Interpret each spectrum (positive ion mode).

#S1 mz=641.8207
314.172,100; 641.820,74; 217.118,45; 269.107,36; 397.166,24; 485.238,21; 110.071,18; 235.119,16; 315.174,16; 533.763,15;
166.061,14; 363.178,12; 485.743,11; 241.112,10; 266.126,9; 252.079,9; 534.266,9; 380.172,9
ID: Low-mass fragments fit 110.071 C5H8N3+. Possible markers: 110.071 (histidine immonium). Formula: undetermined. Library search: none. Observed at 134 s.

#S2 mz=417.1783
417.178,100 C20H25N4O6+ (precursor); 256.146,80 C15H18N3O+ (C5H7NO5 lost); 284.141,72 C16H18N3O2+ (C4H7NO4 lost); 159.092,71 C10H11N2+; 316.189,68 C17H24N4O2+•; 320.126,66 C15H18N3O5+ (C5H7NO lost); 415.257,57; 303.099,41 C15H15N2O5+ (C5H10N2O lost); 125.071,38 C6H9N2O+; 197.130,37 C10H17N2O2+;
86.097,31 C5H12N+; 130.065,23 C9H8N+; 169.135,22 C9H17N2O+; 144.080,22; 183.149,19 C10H19N2O+; 132.081,19 C9H10N+; 211.143,18; 310.212,14
ID: Likely O=C(O)CC(NC(=O)C(Cc1c[nH]c2ccccc12)NC(=O)C1CCCN1)C(=O)O or a close isomer (C20H24N4O6, [M+H]+). Confidence 0.78. Observed at 84 s.
Ranked candidates for C20H24N4O6 [M+H]+: 0.78 O=C(O)CC(NC(=O)C(Cc1c[nH]c2ccccc12)NC(=O)C1CCCN1)C(=O)O; 0.22 other

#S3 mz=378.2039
136.076,100 C8H10NO+; 116.071,88 C5H10NO2+; 235.146,75 C13H19N2O2+ (C6H9NO3 lost); 263.141,33 C14H19N2O3+ (C5H9NO2 lost); 236.148,8; 119.049,7 C8H7O+; 137.080,7; 91.054,4 C7H7+; 215.138,4 C10H19N2O3+ (C9H9NO2 lost); 264.142,3
ID: [M+H]+ of C19H27N3O5; a weak lead is Tyr-Val-Pro, CC(C)C(NC(=O)C(N)Cc1ccc(O)cc1)C(=O)N1CCCC1C(=O)O or something close to it. Likely class: Carboxylic acids and derivatives. Confidence 0.52. Observed at 78 s.
Ranked candidates for C19H27N3O5 [M+H]+: 0.27 Val-Tyr-Pro, CC(C)C(N)C(=O)NC(Cc1ccc(O)cc1)C(=O)N1CCCC1C(=O)O; 0.20 Tyr-Val-Pro, CC(C)C(NC(=O)C(N)Cc1ccc(O)cc1)C(=O)N1CCCC1C(=O)O; 0.53 other

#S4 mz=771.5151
195.004,100 C3H9NaO6P+; 771.517,90 C40H77NaO10P+ (precursor); 768.551,42; 769.556,19; 164.005,10; 578.524,9; 577.513,8; 599.498,7; 603.531,6; 631.580,6;
120.967,5; 605.554,5; 226.952,5; 606.546,4; 197.008,4; 151.147,4; 726.514,4; 90.975,4
ID: Tentative composition C40H77NaO10P+. Observed at 599 s.

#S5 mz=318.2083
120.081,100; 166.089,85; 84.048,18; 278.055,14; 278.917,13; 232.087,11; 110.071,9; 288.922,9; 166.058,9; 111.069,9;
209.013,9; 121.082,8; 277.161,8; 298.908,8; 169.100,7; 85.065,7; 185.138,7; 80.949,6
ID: The ion is C19H28NO3+. Some main peaks are unassigned, so the spectrum may be mixed. Observed at 254 s.

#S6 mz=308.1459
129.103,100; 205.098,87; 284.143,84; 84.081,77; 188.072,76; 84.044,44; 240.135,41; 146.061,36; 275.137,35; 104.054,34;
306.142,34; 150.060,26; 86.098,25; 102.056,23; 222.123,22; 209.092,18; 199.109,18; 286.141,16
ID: Low-mass fragments fit 129.103 C6H13N2O+, 102.056 C4H8NO2+, 86.098 C5H12N+, 84.081 C5H10N+. Possible markers: 86.098 (leucine or isoleucine immonium), 84.081 (lysine or pipecolate immonium). Formula: undetermined. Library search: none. Observed at 80 s.

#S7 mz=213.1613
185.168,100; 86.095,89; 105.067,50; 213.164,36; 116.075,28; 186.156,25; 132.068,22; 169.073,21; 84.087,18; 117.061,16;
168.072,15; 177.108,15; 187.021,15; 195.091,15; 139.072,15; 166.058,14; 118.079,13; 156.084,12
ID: Tentative composition C11H21N2O2+. A better scan would help confirm this. Observed at 115 s.

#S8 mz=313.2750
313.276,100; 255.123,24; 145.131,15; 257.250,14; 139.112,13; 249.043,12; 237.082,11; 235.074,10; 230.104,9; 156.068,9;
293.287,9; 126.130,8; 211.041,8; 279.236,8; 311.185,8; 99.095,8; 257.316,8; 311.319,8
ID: Tentative composition C19H37O3+. Observed at 385 s.

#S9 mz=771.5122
771.513,100 C40H77NaO10P+ (precursor); 195.004,88 C3H9NaO6P+; 768.554,40; 769.558,17; 164.006,11; 210.977,7; 631.581,7; 337.327,6; 184.889,6; 265.251,6 C16H34NaO+;
603.520,6 C35H71O7+ (C5H6NaO3P lost); 217.017,5; 226.952,5; 123.118,5 C9H15+; 196.017,5; 578.525,5; 767.562,5; 85.101,4 C6H13+
ID: Likely formula C40H77O10P ([M+Na]+, ion C40H77NaO10P+). Likely class: Glycerophospholipids. A better scan would help confirm this. Confidence 0.75. Observed at 568 s.

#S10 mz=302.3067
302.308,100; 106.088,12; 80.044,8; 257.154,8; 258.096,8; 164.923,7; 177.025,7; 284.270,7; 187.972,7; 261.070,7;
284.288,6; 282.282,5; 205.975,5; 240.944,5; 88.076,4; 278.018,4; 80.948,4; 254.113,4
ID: The ion is C18H40NO2+. Observed at 699 s.

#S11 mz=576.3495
576.352,100 C28H46N7O6+ (precursor); 211.143,45 C9H17N5O+•; 223.155,41; 326.204,34 C11H28N5O6+; 251.150,32; 327.204,24 C15H27N4O4+; 252.156,20; 178.136,19; 84.046,17 C4H6NO+; 462.286,16;
183.154,15; 94.067,13; 110.071,12 C5H8N3+; 319.216,12; 451.678,12; 461.290,11; 557.290,11; 116.074,11
ID: Tentative composition C28H46N7O6+. A better scan would help confirm this. Confidence 0.81. Observed at 672 s.
Ranked candidates for C28H45N7O6 [M+H]+: 0.11 CC(C)CC(NC(=O)C1CCCN1C(=O)C(CC(C)C)NC(=O)C(N)Cc1cnc[nH]1)C(=O)N1CCCC1C(=O)O; 0.04 CCC(C)C(NC(=O)C1CCCN1C(=O)C(NC(=O)C(N)Cc1cnc[nH]1)C(C)CC)C(=O)N1CCCC1C(=O)O (in silico); 0.04 CC(C)CC(N)C(=O)NC(Cc1cnc[nH]1)C(=O)N1CCCC1C(=O)NC(CC(C)C)C(=O)N1CCCC1C(=O)O (in silico); 0.81 other

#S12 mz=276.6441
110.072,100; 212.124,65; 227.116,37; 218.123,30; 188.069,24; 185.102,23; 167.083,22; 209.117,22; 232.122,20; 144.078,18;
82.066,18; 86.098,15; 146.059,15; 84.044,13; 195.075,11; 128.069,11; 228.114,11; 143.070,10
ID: Formula: undetermined. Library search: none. Observed at 86 s.

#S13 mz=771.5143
771.518,100 C40H77NaO10P+ (precursor); 195.004,95 C3H9NaO6P+; 603.538,40; 604.550,18; 577.525,17; 578.511,16; 83.087,13; 769.498,12; 579.513,12; 123.116,10;
167.980,9; 81.067,7; 85.101,6 C6H13+; 196.010,6; 95.087,6; 155.017,6; 164.011,6; 339.296,5
ID: Likely formula C40H77O10P ([M+Na]+, ion C40H77NaO10P+). Likely class: Glycerophospholipids. Confidence 0.75. Observed at 474 s.

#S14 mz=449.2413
215.141,100 C10H19N2O3+; 235.108,67 C12H15N2O3+; 179.119,56 C10H15N2O+; 236.112,12; 216.148,12; 449.240,10 C22H33N4O6+ (precursor); 123.055,9 C6H7N2O+; 169.136,7; 116.070,7; 180.124,7;
120.080,7; 447.272,7; 137.110,6; 86.098,6; 148.081,5; 207.117,5 C16H15+; 118.068,5; 447.234,5
ID: Likely formula C22H32N4O6 ([M+H]+, ion C22H33N4O6+). Confidence 0.78. Observed at 191 s.

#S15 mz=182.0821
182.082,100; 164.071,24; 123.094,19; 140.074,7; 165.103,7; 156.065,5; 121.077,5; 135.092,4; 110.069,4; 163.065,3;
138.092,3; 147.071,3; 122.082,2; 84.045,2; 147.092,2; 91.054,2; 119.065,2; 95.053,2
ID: Likely formula C9H11NO3 ([M+H]+, ion C9H12NO3+). Observed at 53 s.

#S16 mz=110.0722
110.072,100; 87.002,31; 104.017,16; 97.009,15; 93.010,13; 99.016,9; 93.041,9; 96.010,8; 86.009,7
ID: Tentative composition C5H8N3+. A better scan would help confirm this. Observed at 721 s.

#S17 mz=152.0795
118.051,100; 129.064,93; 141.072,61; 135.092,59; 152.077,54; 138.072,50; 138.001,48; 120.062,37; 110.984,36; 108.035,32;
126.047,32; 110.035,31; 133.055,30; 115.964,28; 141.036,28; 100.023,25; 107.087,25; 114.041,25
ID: Formula: undetermined. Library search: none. Observed at 219 s.

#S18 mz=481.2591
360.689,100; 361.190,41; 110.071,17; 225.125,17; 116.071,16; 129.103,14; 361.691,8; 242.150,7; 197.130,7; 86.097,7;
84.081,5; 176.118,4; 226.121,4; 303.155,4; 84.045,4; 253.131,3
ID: Low-mass fragments fit 129.103 C6H13N2O+, 116.071 C5H10NO2+, 110.071 C5H8N3+, 86.097 C5H12N+, 84.081 C5H10N+. Possible markers: 110.071 (histidine immonium). Formula: undetermined. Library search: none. Observed at 73 s.

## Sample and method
Organism or sample type: Escherichia coli
Instrument: maXis 4G
Preparation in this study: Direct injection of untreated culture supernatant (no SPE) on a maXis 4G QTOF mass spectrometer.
Setting: American Gut bloom isolates
Material: culture supernatant
Extract: untreated, no SPE
Method: direct injection, maXis 4G
Title: AMG Bloom Attack untreated supernatant
MassIVE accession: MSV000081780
